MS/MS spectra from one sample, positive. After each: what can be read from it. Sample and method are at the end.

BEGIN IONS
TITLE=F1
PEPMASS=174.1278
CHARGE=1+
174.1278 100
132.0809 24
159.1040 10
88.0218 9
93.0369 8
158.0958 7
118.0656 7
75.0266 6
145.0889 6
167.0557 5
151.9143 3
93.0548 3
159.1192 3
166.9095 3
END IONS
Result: [M+H]+ of C12H15N; best candidate, uncertain: 2,2,4-Trimethyl-1,2-dihydroquinoline, CC1=CC(C)(C)Nc2ccccc21. RT 17.2 min.

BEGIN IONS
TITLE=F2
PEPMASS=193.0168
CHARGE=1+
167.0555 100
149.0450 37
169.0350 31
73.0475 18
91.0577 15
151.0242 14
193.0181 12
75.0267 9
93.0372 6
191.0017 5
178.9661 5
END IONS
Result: Likely siloxane background ion. Estimated probability 0.95. RT 17.2 min.

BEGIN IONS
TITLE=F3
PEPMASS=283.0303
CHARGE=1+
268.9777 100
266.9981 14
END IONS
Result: Likely inorganic or metal-containing ion. Estimated probability 0.80. RT 17.2 min.

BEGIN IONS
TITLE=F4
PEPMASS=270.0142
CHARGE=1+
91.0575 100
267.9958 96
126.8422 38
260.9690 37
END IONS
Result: Likely siloxane background ion. This scan alone may not settle the call. Estimated probability 0.93. RT 17.2 min.

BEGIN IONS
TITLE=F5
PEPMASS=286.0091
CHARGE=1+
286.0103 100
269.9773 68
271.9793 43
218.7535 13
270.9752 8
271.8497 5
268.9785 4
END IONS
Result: Likely inorganic or metal-containing ion. This scan alone may not settle the call. Estimated probability 0.78. RT 17.2 min.

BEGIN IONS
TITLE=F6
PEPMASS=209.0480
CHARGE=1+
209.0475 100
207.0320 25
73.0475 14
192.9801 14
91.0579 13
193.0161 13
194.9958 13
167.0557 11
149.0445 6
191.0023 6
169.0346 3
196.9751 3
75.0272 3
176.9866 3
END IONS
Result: Likely siloxane background ion. Estimated probability 0.95. RT 17.3 min.

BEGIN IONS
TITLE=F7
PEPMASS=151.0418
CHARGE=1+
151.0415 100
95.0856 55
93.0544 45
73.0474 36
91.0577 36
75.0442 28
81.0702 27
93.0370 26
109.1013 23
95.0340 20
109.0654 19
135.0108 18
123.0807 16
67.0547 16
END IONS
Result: Fragments with one fitting formula: 93.0544 C3H9O3+, 75.0442 C3H7O2+. RT 17.3 min.

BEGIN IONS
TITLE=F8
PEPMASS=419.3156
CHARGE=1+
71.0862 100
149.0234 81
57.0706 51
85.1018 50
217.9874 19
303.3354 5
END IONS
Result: Fragments with one fitting formula: 149.0234 C8H5O3+, 85.1018 C6H13+, 71.0862 C5H11+. Possible markers: 149.0234 (phthalate). RT 17.3 min.

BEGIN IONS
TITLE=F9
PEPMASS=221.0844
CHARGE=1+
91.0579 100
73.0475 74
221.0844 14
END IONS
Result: Likely metal adduct ion. Estimated probability 0.97. RT 17.3 min.

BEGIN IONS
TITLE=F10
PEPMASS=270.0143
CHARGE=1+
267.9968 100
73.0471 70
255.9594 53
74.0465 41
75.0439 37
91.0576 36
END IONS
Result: Likely siloxane background ion. This scan alone may not settle the call. Estimated probability 0.93. RT 17.3 min.

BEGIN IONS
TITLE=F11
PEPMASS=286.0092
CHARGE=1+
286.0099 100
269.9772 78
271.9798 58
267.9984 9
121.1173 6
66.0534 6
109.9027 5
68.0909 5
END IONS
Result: Likely inorganic or metal-containing ion. Estimated probability 0.80. RT 17.3 min.

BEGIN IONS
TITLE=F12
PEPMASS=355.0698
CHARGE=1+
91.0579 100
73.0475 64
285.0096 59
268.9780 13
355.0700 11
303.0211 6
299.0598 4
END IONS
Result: Likely siloxane background ion. Estimated probability 0.95. RT 17.3 min.

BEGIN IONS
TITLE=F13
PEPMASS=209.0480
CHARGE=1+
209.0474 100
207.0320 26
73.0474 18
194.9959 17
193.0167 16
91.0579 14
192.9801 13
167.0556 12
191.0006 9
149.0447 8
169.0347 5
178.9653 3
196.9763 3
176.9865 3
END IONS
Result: Likely siloxane background ion. Estimated probability 0.95. RT 17.3 min.

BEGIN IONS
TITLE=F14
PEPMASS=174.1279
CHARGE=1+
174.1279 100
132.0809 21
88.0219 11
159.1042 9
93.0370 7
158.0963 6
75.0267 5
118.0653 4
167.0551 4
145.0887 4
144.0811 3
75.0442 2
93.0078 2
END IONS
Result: [M+H]+ of C12H15N; best candidate, uncertain: 2,2,4-Trimethyl-1,2-dihydroquinoline, CC1=CC(C)(C)Nc2ccccc21. Estimated probability 0.67. RT 17.4 min.
Ranked candidates for C12H15N [M+H]+: 0.67 2,2,4-Trimethyl-1,2-dihydroquinoline, CC1=CC(C)(C)Nc2ccccc21 | 0.33 none of these
Fragment ions: 174.1279 = C12H16N+ (precursor) | 159.1042 = C11H13N+• | 158.0963 = C11H12N+ (CH4 lost) | 145.0887 = C10H11N+• | 144.0811 = C10H10N+ (C2H6 lost) | 132.0809 = C9H10N+ (C3H6 lost) | 118.0653 = C8H8N+ (C4H8 lost)

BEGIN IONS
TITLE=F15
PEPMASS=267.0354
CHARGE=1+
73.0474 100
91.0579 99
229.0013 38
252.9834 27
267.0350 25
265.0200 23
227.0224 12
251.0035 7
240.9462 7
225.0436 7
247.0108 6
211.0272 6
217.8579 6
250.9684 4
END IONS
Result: Likely metal adduct ion. This scan alone may not settle the call. Estimated probability 0.95. RT 17.4 min.

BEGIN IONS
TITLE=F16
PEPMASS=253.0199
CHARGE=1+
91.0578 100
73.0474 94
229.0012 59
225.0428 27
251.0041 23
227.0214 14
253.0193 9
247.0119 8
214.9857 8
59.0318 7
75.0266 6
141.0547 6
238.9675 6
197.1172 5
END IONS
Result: Likely iron adduct ion: FeC7H17O4S+. Estimated probability 0.92. RT 17.4 min.

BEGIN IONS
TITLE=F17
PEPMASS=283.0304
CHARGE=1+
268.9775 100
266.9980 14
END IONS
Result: Likely inorganic or metal-containing ion. Estimated probability 0.80. RT 17.4 min.

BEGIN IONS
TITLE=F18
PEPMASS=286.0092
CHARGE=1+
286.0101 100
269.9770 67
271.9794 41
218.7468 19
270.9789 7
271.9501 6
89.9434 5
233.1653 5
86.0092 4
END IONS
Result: Likely inorganic or metal-containing ion. This scan alone may not settle the call. Estimated probability 0.78. RT 17.4 min.

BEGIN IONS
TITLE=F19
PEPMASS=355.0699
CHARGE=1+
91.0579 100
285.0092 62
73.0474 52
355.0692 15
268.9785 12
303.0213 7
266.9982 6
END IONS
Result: Likely siloxane background ion. Estimated probability 0.95. RT 17.4 min.

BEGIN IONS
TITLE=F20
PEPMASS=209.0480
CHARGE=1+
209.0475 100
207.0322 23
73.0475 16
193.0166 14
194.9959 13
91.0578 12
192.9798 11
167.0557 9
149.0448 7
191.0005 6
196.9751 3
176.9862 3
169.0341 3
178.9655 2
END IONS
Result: Likely siloxane background ion. Estimated probability 0.95. RT 17.4 min.

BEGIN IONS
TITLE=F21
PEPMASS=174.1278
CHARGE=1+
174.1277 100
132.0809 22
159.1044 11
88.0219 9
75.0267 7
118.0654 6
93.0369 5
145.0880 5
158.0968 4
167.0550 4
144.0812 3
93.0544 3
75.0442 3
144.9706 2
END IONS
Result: [M+H]+ of C12H15N; best candidate, uncertain: 2,2,4-Trimethyl-1,2-dihydroquinoline, CC1=CC(C)(C)Nc2ccccc21. Estimated probability 0.67. RT 17.4 min.
Ranked candidates for C12H15N [M+H]+: 0.67 2,2,4-Trimethyl-1,2-dihydroquinoline, CC1=CC(C)(C)Nc2ccccc21 | 0.33 none of these
Fragment ions: 174.1277 = C12H16N+ (precursor) | 159.1044 = C11H13N+• | 158.0968 = C11H12N+ (CH4 lost) | 144.0812 = C10H10N+ (C2H6 lost) | 132.0809 = C9H10N+ (C3H6 lost) | 118.0654 = C8H8N+ (C4H8 lost)

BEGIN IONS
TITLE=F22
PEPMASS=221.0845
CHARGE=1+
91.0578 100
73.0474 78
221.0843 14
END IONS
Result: Likely metal adduct ion. Estimated probability 0.97. RT 17.4 min.

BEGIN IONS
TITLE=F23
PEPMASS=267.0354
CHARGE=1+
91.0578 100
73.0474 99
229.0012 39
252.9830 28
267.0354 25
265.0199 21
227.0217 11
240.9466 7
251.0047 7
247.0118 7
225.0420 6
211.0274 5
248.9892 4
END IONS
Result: Likely metal adduct ion. This scan alone may not settle the call. Estimated probability 0.95. RT 17.5 min.

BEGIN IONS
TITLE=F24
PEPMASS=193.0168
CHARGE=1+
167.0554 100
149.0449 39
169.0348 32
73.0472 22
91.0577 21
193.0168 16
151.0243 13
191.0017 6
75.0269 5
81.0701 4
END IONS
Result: Likely siloxane background ion. Estimated probability 0.95. RT 17.5 min.

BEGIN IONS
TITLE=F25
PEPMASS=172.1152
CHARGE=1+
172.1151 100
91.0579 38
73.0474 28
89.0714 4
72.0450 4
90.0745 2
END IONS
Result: No annotation. RT 17.5 min.

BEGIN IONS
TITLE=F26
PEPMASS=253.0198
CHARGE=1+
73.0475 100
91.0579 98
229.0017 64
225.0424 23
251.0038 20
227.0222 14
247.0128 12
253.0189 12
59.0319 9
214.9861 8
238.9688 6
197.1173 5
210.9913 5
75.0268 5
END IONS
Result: Likely iron adduct ion: FeC7H17O4S+. Estimated probability 0.92. RT 17.5 min.

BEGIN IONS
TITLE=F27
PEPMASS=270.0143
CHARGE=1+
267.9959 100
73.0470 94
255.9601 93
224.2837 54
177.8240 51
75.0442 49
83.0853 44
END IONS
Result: Likely siloxane background ion. This scan alone may not settle the call. Estimated probability 0.93. RT 17.5 min.

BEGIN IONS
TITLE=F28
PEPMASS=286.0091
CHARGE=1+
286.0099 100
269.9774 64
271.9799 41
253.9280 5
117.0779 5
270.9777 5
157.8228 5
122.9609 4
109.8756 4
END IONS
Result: Likely inorganic or metal-containing ion. This scan alone may not settle the call. Estimated probability 0.78. RT 17.5 min.

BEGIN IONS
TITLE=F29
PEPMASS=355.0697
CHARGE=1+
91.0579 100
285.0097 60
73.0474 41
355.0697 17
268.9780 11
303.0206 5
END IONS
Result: Likely siloxane background ion. Estimated probability 0.95. RT 17.5 min.

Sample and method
Organism or sample type: Trichormus variabilis ATCC 29413
Mass spectrometer: Q Exactive HF
Method: C18 reverse phase, positive ESI, Q Exactive HF
Dataset: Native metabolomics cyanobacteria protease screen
